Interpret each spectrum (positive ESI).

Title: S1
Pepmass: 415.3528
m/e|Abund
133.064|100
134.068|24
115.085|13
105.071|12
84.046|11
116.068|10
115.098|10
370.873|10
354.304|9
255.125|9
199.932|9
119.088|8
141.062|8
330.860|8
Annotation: Small ions: 115.085 C5H11N2O+, 84.046 C4H6NO+. Ranked ion formulas (unconfirmed): C23H47N2O4+, score 0.21. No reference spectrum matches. RT 6.4 min.

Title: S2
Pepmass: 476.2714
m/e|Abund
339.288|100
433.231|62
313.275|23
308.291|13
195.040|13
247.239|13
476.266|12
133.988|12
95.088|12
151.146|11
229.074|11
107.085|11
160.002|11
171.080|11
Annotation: Likely the lipid LPE 16:0 (C21H44NO7P, [M+Na]+). A better scan would help confirm this. (p = 0.74). RT 6.5 min.
Fragment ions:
313.275: C19H37O3+
339.288: C19H40NaO3+
433.231: C19H39NaO7P+

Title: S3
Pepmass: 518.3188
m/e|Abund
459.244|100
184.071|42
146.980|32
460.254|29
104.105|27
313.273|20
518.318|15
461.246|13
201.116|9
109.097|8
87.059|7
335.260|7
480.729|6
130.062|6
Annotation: A weak lead: LPC 16:0, C24H50NO7P, [M+Na]+. (p = 0.58). RT 6.5 min.
Fragment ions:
104.105: C5H14NO+
313.273: C19H37O3+
335.260: C21H35O3+
459.244: C21H41NaO7P+
518.318: precursor

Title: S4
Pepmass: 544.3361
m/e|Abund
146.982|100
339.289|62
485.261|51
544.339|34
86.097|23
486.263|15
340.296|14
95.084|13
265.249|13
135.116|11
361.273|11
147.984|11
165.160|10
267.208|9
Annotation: Tentative composition C28H51NO7P+. RT 6.6 min.

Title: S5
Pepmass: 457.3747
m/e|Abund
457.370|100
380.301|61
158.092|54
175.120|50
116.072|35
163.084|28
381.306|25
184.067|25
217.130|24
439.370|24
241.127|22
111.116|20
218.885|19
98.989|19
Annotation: Small ions: 116.072 C5H10NO2+, 111.116 C8H15+. No formula scored well. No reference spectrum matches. RT 6.6 min.

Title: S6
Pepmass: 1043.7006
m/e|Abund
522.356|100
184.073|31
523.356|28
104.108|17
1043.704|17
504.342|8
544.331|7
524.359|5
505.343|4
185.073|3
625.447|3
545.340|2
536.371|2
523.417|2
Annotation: Composition C52H105N2O14P2+; not identified further. Some main peaks are unassigned, so the spectrum may be mixed. RT 6.7 min.

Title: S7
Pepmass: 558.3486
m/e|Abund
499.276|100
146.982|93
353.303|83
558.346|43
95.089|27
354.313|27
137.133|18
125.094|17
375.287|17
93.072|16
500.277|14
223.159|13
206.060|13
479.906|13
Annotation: A weak lead: LPC 19:1, C27H54NO7P, [M+Na]+. A better scan would help confirm this. (p = 0.69). RT 7.0 min.
Fragment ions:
137.133: C10H17+
146.982: C2H5NaO4P+
499.276: C24H45NaO7P+

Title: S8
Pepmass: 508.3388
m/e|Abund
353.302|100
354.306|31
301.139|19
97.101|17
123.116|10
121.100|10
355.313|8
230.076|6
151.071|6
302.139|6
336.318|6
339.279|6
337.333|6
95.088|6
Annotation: Small ions: 97.101 C7H13+. Ranked ion formulas (unconfirmed): C27H46N3O6+, score 0.11. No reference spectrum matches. RT 7.1 min.

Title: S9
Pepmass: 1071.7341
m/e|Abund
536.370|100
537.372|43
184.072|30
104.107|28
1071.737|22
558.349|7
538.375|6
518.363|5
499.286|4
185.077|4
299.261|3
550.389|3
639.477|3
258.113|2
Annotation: Composition C54H109N2O14P2+; not identified further. Another ion of the same compound would help confirm this. Some main peaks are unassigned, so the spectrum may be mixed. RT 7.1 min.

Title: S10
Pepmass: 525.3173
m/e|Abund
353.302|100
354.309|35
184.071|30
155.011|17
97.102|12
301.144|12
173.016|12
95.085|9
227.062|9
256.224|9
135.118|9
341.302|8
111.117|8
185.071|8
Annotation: Small ions: 135.118 C10H15+, 111.117 C8H15+, 97.102 C7H13+. No formula scored well. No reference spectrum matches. RT 7.3 min.

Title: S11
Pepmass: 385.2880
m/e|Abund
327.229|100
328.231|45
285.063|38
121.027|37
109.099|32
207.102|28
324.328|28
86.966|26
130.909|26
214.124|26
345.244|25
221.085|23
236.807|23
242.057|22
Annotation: No formula scored well. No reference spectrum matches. RT 7.4 min.

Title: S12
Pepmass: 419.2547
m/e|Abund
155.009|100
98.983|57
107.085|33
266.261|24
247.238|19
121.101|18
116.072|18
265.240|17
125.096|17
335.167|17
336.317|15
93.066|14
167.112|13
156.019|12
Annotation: Tentative composition C21H40O6P+. (p = 0.58). RT 7.6 min.
Fragment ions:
98.983: H4O4P+
107.085: C8H11+
121.101: C9H13+
125.096: C8H13O+
155.009: C3H8O5P+
Ranked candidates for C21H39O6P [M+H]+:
CPA(18:1(9Z)/0:0), CCCCCCCCC=CCCCCCCCC(=O)OCC1COP(=O)(O)O1 0.23
CPA(18:1(11Z)/0:0), CCCCCCC=CCCCCCCCCCC(=O)OCC1COP(=O)(O)O1 0.07
something else 0.70

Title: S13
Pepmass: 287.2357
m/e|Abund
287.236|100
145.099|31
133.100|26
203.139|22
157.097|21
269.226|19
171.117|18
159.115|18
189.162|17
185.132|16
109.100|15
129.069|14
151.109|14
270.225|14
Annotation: Composition C20H31O+; not identified further. RT 8.6 min.

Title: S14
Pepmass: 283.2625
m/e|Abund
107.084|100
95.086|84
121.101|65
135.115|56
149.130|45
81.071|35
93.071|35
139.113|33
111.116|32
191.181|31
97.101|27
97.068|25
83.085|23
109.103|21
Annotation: C18H35O2+; most likely C18H34O2 as [M+H]+. No structure assigned. (p = 0.80). RT 8.7 min.
Fragment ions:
81.071: C6H9+
83.085: C6H11+
93.071: C7H9+
95.086: C7H11+
97.101: C7H13+
107.084: C8H11+
109.103: C8H13+
111.116: C8H15+
121.101: C9H13+
135.115: C10H15+
139.113: C9H15O+

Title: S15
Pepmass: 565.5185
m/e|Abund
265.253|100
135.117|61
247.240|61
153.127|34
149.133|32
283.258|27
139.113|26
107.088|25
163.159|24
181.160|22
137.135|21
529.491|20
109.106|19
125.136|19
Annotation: Tentative composition C36H69O4+. Class: Fatty Acyls. (p = 0.86). RT 8.7 min.
Fragment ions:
135.117: C10H15+
139.113: C9H15O+
149.133: C11H17+
153.127: C10H17O+
181.160: C12H21O+
247.240: C18H31+
265.253: C18H33O+

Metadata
Source given for the study: environmental samples
Mass spectrometer: maXis
Preparation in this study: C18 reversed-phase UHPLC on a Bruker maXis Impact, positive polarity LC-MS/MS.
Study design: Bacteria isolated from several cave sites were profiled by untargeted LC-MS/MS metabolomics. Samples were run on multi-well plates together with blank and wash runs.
Material: bacterial isolate
Setting: cave
Data set: Cave Bacteria Metabolic Profiling
Keywords: Cave Bacteria
